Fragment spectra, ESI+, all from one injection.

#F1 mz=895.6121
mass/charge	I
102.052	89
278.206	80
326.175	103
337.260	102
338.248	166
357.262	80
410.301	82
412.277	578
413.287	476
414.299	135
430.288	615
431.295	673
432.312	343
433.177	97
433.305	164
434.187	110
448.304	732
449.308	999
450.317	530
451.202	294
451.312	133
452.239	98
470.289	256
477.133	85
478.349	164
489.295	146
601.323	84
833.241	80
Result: Tentative composition C52H83N2O10+. Estimated probability 0.58. It comes off at 1031 s.
Chance of each structure for C52H82N2O10 [M+H]+: CC(=O)OC1CC2C(CCC3CC4(CCC32C)OOC2(CCC3(C)C(CCC5C3CC(OC(C)=O)C3(C)C(C(C)CCC(N)=O)CCC53)C2)OO4)C2CCC(C(C)CCC(N)=O)C12C, p=0.21 | other, p=0.79
Assigned peaks: m/z 448.304 C26H42NO5+ | m/z 434.187 C33H24N+ | m/z 414.299 C26H40NO3+ | m/z 357.262 C20H37O5+ | m/z 326.175 C20H24NO3+

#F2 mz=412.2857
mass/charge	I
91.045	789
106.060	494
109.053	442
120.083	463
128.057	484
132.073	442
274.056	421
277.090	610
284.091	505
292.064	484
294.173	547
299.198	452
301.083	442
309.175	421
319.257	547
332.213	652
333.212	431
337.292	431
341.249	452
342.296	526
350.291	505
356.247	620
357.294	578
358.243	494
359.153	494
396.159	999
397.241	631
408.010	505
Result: The ion is C26H38NO3+. This ion alone may not settle the call. Much of the strong signal is not assigned to this ion. It comes off at 1032 s.

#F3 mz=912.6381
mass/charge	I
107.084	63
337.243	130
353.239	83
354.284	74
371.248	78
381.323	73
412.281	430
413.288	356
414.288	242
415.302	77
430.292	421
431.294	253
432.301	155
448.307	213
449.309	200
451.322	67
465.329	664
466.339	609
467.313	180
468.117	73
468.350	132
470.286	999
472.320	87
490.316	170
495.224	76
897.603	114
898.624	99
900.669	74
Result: C52H86N3O10+; most likely C26H41NO5 as [2M+NH4]+. No structure assigned. Class: Steroids and steroid derivatives. This ion alone may not settle the call. Estimated probability 0.72. It comes off at 1032 s.
Assigned peaks: m/z 449.309 C23H45O8+ | m/z 415.302 C23H43O6+ | m/z 414.288 C28H36N3+ | m/z 381.323 C26H41N2+ | m/z 371.248 C26H31N2+ | m/z 107.084 C8H11+

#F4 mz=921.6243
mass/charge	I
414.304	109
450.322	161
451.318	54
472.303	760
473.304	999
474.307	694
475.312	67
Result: Tentative composition C52H86N2NaO10+. Estimated probability 0.89. It comes off at 1037 s.

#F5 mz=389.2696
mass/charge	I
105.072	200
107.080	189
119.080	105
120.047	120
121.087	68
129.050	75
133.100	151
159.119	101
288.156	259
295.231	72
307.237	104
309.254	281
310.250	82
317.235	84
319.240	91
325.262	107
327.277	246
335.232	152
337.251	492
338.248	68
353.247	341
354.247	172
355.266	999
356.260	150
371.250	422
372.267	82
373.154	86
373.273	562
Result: Tentative composition C24H37O4+. It comes off at 1049 s.

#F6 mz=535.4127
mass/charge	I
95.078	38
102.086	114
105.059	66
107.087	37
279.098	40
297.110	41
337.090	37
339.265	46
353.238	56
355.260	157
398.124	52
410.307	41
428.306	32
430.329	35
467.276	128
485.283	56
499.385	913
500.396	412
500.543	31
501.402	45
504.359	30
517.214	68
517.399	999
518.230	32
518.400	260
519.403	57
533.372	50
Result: C31H55N2O5+; most likely C31H54N2O5 as [M+H]+. No structure assigned. Class: Steroids and steroid derivatives. Estimated probability 0.89. It comes off at 1051 s.
Chance of each structure for C31H54N2O5 [M+H]+: CC(=O)N(O)CCCCCNC(=O)CCC(C)C1CCC2C3C(O)CC4CC(O)CCC4(C)C3CCC12C (in silico), p=0.06 | CC(=O)N(O)CCCCCNC(=O)CCC(C)C1CCC2C3CCC4CC(O)CCC4(C)C3CC(O)C12C (in silico), p=0.05 | other, p=0.89
Assigned peaks: m/z 517.399 C31H53N2O4+ (H2O lost) | m/z 499.385 C31H51N2O3+ (2 H2O lost) | m/z 355.260 C19H35N2O4+ | m/z 353.238 C19H33N2O4+ | m/z 339.265 C19H35N2O3+

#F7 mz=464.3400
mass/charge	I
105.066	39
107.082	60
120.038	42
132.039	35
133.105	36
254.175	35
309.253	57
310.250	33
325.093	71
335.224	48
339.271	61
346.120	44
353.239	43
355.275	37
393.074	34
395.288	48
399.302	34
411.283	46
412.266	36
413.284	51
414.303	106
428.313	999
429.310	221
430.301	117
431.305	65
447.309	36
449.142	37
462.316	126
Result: C27H46NO5+; most likely C27H45NO5 as [M+H]+. No structure assigned. Class: Steroids and steroid derivatives. Estimated probability 0.82. It comes off at 1071 s.
Assigned peaks: m/z 428.313 C27H42NO3+ (2 H2O lost) | m/z 414.303 C26H40NO3+ (CH6O2 lost) | m/z 411.283 C27H39O3+ (2 H2O + NH3 lost)

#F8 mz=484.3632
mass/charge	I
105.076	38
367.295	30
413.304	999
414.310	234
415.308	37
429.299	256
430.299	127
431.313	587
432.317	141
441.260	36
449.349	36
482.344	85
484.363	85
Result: Likely CC(CCCC(CO)C(=O)O)C1CCC2C3C(O)CC4CC(O)CCC4(C)C3CC(O)C12C or a close isomer (C27H46O6, [M+NH4]+). Class: Steroids and steroid derivatives. Estimated probability 0.80. It comes off at 1072 s.
Chance of each structure for C27H46O6 [M+NH4]+: CC(CCC(O)C(C)C(=O)O)C1CCC2C3C(O)CC4CC(O)CCC4(C)C3CC(O)C12C, p=0.29 | CC(CCCC(C)(O)C(=O)O)C1CCC2C3C(O)CC4CC(O)CCC4(C)C3CC(O)C12C, p=0.09 | CC(CC(O)CC(C)C1CCC2C3C(O)CC4CC(O)CCC4(C)C3CC(O)C12C)C(=O)O, p=0.08 | CC(CCCC(C)C1CCC2C3C(O)C(O)C4CC(O)CCC4(C)C3CC(O)C12C)C(=O)O, p=0.07 | CC(CCCC(CO)C(=O)O)C1CCC2C3C(O)CC4CC(O)CCC4(C)C3CC(O)C12C, p=0.05 | other, p=0.42
Assigned peaks: m/z 484.363 C27H50NO6+ precursor | m/z 431.313 C27H43O4+ (2 H2O + NH3 lost) | m/z 413.304 C27H41O3+ (H9NO3 lost)

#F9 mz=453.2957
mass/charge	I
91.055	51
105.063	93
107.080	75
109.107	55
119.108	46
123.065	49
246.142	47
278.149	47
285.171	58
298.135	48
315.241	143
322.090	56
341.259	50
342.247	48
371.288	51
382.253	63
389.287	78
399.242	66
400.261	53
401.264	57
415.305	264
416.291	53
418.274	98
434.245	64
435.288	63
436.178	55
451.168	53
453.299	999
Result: Low-mass fragments fit 119.108 C6H15O2+. It comes off at 1077 s.

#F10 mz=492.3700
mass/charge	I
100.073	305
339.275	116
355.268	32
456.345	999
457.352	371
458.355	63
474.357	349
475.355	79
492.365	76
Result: C29H50NO5+; most likely C29H49NO5 as [M+H]+. No structure assigned. Class: Steroids and steroid derivatives. Estimated probability 0.85. It comes off at 1085 s.
Chance of each structure for C29H49NO5 [M+H]+: CC(CCC(=O)NCCCCC(=O)O)C1CCC2C3CC(O)C4CC(O)CCC4(C)C3CCC12C (in silico), p=0.06 | Val-UDCA, CC(C)C(NC(=O)CCC(C)C1CCC2C3C(O)CC4CC(O)CCC4(C)C3CCC12C)C(=O)O, p=0.04 | other, p=0.90
Assigned peaks: m/z 492.365 C29H50NO5+ precursor | m/z 474.357 C29H48NO4+ (H2O lost) | m/z 456.345 C29H46NO3+ (2 H2O lost)

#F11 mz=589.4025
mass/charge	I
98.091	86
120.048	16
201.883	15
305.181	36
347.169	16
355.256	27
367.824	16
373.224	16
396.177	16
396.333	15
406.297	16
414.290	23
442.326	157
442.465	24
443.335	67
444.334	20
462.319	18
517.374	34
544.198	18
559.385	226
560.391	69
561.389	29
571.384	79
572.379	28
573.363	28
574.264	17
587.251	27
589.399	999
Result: Precursor loses H2O to 571.384, CH2O to 559.385, C6H10O4 to 443.335. It comes off at 1087 s.

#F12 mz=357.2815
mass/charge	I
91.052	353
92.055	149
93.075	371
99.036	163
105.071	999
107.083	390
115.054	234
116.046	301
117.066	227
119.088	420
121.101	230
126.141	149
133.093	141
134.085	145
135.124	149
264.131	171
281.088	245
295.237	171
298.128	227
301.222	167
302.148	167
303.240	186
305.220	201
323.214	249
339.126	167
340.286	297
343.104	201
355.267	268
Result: Low-mass fragments fit 115.054 C9H7+. It comes off at 1089 s.

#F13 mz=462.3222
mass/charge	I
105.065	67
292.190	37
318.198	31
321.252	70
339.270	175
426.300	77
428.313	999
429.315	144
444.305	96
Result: Tentative composition C27H44NO5+. It comes off at 1092 s.

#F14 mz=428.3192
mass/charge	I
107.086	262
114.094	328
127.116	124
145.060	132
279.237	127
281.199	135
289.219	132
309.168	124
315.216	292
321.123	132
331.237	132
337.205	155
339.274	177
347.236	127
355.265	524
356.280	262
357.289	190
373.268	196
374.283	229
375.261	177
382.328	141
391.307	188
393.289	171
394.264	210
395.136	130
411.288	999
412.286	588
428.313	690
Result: Precursor loses NH3 to 411.288, 3 H2O to 374.283. Low-mass fragments fit 107.086 C8H11+. Ranked ion formulas (unconfirmed): C27H42NO3+ (61% of fragment height). It comes off at 1094 s.

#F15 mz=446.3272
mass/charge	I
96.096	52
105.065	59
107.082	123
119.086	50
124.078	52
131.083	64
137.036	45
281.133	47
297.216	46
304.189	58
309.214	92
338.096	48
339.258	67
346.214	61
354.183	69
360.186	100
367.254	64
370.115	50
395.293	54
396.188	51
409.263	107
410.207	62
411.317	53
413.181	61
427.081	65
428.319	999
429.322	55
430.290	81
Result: Tentative composition C27H44NO4+. This ion alone may not settle the call. It comes off at 1097 s.

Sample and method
Organism or sample type: Streptomyces
Mass spectrometer: micrOTOF-Q II
Preparation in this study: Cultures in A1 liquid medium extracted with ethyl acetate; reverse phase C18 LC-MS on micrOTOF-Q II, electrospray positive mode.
Sample: insecticidal activity class: A; extract: ethyl acetate; medium: A1 liquid medium; method: C18 reverse phase, ESI positive, micrOTOF-Q II; material: bacterial culture extract
Data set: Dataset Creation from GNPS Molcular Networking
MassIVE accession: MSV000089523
